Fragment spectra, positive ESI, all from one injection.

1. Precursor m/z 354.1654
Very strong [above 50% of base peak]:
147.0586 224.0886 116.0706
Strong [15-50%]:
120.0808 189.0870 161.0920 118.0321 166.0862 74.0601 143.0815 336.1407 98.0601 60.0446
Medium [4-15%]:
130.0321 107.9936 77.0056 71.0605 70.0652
Best ion formula, uncertain: C16H24N3O6+. Confidence 0.56. Observed at 126 s.
Candidates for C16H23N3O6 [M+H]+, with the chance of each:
  Ser-Thr-Phe, CC(O)C(NC(=O)C(N)CO)C(=O)NC(Cc1ccccc1)C(=O)O: 0.23
  Thr-Ser-Phe, CC(O)C(N)C(=O)NC(CO)C(=O)NC(Cc1ccccc1)C(=O)O: 0.09
  other: 0.68
Fragment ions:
  224.0886: C6H14N3O6+ (C10H10 lost)
  189.0870: C7H13N2O4+ (C9H11NO2 lost)
  166.0862: C9H12NO2+ (C7H12N2O4 lost)
  161.0920: C6H13N2O3+ (C10H11NO3 lost)
  143.0815: C6H11N2O2+
  120.0808: C8H10N+
  116.0706: C5H10NO2+
  107.9936: CH2NO5+
  98.0601: C5H8NO+
  74.0601: C3H8NO+
  71.0605: C3H7N2+
  70.0652: C4H8N+
  60.0446: C2H6NO+

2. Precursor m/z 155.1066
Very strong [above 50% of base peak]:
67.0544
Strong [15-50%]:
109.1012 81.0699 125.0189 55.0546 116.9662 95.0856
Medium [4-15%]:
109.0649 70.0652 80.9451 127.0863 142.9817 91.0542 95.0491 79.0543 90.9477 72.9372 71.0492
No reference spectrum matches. No formula scored well. Precursor loses CH2O2 to 109.1012, C2H6O to 109.0649, C2H4O2 to 95.0856. Fragments with one fitting formula: 127.0863 C6H11N2O+, 109.1012 C8H13+, 109.0649 C7H9O+, 95.0856 C7H11+, 95.0491 C6H7O+, 81.0699 C6H9+, 79.0543 C6H7+, 71.0492 C4H7O+, 67.0544 C5H7+, 55.0546 C4H7+. Observed at 127 s.

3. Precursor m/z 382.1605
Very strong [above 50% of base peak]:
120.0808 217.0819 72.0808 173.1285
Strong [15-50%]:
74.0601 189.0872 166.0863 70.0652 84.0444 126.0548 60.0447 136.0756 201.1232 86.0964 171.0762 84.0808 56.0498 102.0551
C17H24N3O7+; most likely C17H23N3O7 as [M+H]+. No structure assigned. Confidence 0.99. Observed at 127 s.
Candidates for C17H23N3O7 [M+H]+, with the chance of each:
  Ser-Glu-Phe, NC(CO)C(=O)NC(CCC(=O)O)C(=O)NC(Cc1ccccc1)C(=O)O: 0.30
  Glu-Ser-Phe, NC(CCC(=O)O)C(=O)NC(CO)C(=O)NC(Cc1ccccc1)C(=O)O: 0.11
  other: 0.59
Fragment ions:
  217.0819: C8H13N2O5+ (C9H11NO2 lost)
  201.1232: C9H17N2O3+ (C8H7NO4 lost)
  189.0872: C7H13N2O4+ (C10H11NO3 lost)
  173.1285: C8H17N2O2+
  171.0762: C7H11N2O3+
  166.0863: C9H12NO2+
  136.0756: C8H10NO+
  126.0548: C6H8NO2+
  120.0808: C8H10N+
  102.0551: C4H8NO2+
  86.0964: C5H12N+
  84.0808: C5H10N+
  84.0444: C4H6NO+
  74.0601: C3H8NO+
  72.0808: C4H10N+
  70.0652: C4H8N+
  60.0447: C2H6NO+
  56.0498: C3H6N+

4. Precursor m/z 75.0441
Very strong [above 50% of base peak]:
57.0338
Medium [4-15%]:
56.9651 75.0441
C3H7O2+; most likely C3H6O2 as [M+H]+. No structure assigned. Confidence 0.98. Observed at 128 s.
Candidates, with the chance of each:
  propionate, CCC(=O)O as [M+H]+: 0.21
  Reuterin, O=CCCO as [M+H]+: 0.13
  Hydroxyacetone, CC(=O)CO as [M+H]+: 0.11
  Glycerol, OCC(O)CO as [M+H-H2O]+: 0.05
  other: 0.50
Fragment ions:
  75.0441: C3H7O2+ precursor
  57.0338: C3H5O+ (H2O lost)

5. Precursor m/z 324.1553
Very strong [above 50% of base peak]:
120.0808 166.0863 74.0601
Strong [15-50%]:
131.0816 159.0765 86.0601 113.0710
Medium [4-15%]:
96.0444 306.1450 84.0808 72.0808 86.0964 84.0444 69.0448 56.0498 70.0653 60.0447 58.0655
[M+H]+ of C15H21N3O5; probably Ala-Ser-Phe, CC(N)C(=O)NC(CO)C(=O)NC(Cc1ccccc1)C(=O)O or a near isomer. Confidence 0.76. Observed at 129 s.
Candidates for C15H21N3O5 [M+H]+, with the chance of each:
  Ala-Ser-Phe, CC(N)C(=O)NC(CO)C(=O)NC(Cc1ccccc1)C(=O)O: 0.76
  other: 0.24
Fragment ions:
  306.1450: C15H20N3O4+ (H2O lost)
  166.0863: C9H12NO2+ (C6H10N2O3 lost)
  159.0765: C6H11N2O3+ (C9H11NO2 lost)
  131.0816: C5H11N2O2+ (C10H11NO3 lost)
  120.0808: C8H10N+
  113.0710: C5H9N2O+
  96.0444: C5H6NO+
  86.0964: C5H12N+
  86.0601: C4H8NO+
  84.0808: C5H10N+
  84.0444: C4H6NO+
  74.0601: C3H8NO+
  72.0808: C4H10N+
  70.0653: C4H8N+
  69.0448: C3H5N2+
  60.0447: C2H6NO+
  58.0655: C3H8N+
  56.0498: C3H6N+

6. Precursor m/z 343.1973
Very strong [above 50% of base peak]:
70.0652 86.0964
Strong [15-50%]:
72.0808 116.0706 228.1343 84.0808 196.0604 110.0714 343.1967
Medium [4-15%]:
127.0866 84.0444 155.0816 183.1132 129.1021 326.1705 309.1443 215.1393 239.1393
[M+H]+ of C15H26N4O5; a weak lead is Leu-Asn-Pro, CC(C)CC(N)C(=O)NC(CC(N)=O)C(=O)N1CCCC1C(=O)O or something close to it. Confidence 0.51. Observed at 130 s.
Candidates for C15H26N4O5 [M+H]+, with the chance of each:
  Leu-Asn-Pro, CC(C)CC(N)C(=O)NC(CC(N)=O)C(=O)N1CCCC1C(=O)O: 0.06
  Gln-Val-Pro, CC(C)C(NC(=O)C(N)CCC(N)=O)C(=O)N1CCCC1C(=O)O: 0.04
  Asn-Ile-Pro, CCC(C)C(NC(=O)C(N)CC(N)=O)C(=O)N1CCCC1C(=O)O: 0.04
  other: 0.86
Fragment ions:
  343.1967: C15H27N4O5+ precursor
  326.1705: C15H24N3O5+ (NH3 lost)
  239.1393: C12H19N2O3+ (C3H8N2O2 lost)
  228.1343: C10H18N3O3+ (C5H9NO2 lost)
  215.1393: C10H19N2O3+ (C5H8N2O2 lost)
  196.0604: C9H10NO4+ (C6H17N3O lost)
  183.1132: C9H15N2O2+ (C6H12N2O3 lost)
  155.0816: C7H11N2O2+ (C8H16N2O3 lost)
  129.1021: C6H13N2O+
  127.0866: C6H11N2O+
  116.0706: C5H10NO2+
  110.0714: C5H8N3+
  86.0964: C5H12N+
  84.0808: C5H10N+
  84.0444: C4H6NO+
  72.0808: C4H10N+
  70.0652: C4H8N+

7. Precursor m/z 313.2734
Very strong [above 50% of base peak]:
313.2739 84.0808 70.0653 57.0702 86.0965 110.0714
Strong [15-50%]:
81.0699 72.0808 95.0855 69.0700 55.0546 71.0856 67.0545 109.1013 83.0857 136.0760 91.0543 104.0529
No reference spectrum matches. No formula scored well. Fragments with one fitting formula: 110.0714 C5H8N3+, 109.1013 C8H13+, 95.0855 C7H11+, 91.0543 C7H7+, 86.0965 C5H12N+, 84.0808 C5H10N+, 83.0857 C6H11+, 81.0699 C6H9+, 72.0808 C4H10N+, 71.0856 C5H11+, 70.0653 C4H8N+, 69.0700 C5H9+, 67.0545 C5H7+, 57.0702 C4H9+, 55.0546 C4H7+. Commonly read as 110.0714 (histidine immonium), 91.0543 (benzyl or tropylium), 86.0965 (leucine or isoleucine immonium), though other structures fit. Observed at 130 s.

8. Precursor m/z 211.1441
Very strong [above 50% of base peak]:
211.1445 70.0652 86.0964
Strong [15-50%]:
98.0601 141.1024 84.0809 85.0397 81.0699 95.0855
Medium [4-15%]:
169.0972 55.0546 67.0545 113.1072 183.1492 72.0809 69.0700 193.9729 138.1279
C11H19N2O2+; most likely C11H18N2O2 as [M+H]+. No structure assigned. Class: Carboxylic acids and derivatives. Confidence 0.87. Observed at 130 s.
Candidates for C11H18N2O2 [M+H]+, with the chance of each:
  Cyclo(proline-leucine), CC(C)CC1NC(=O)C2CCCN2C1=O: 0.09
  C=CCC1NC(=O)C(CC(C)C)NC1=O (in silico): 0.05
  other: 0.86
Fragment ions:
  211.1445: C11H19N2O2+ precursor
  183.1492: C10H19N2O+ (CO lost)
  169.0972: C8H13N2O2+ (C3H6 lost)
  141.1024: C7H13N2O+ (C4H6O lost)
  138.1279: C9H16N+ (C2H3NO2 lost)
  113.1072: C6H13N2+ (C5H6O2 lost)
  98.0601: C5H8NO+ (C6H11NO lost)
  95.0855: C7H11+ (C4H8N2O2 lost)
  86.0964: C5H12N+ (C6H7NO2 lost)
  85.0397: C3H5N2O+ (C8H14O lost)
  84.0809: C5H10N+ (C6H9NO2 lost)
  81.0699: C6H9+ (C5H10N2O2 lost)
  72.0809: C4H10N+ (C7H9NO2 lost)
  70.0652: C4H8N+ (C7H11NO2 lost)
  69.0700: C5H9+ (C6H10N2O2 lost)
  67.0545: C5H7+ (C6H12N2O2 lost)
  55.0546: C4H7+ (C7H12N2O2 lost)

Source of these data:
Source: Mus musculus
Mass spectrometer: Q Exactive
Run details: method: reverse phase C8, positive ESI, Q Exactive Plus, ddMS2; time: 89 days post infection; material: colon contents; treatment: Trypanosoma cruzi infection
Project: Mice GIMap Large-Intestine Positive
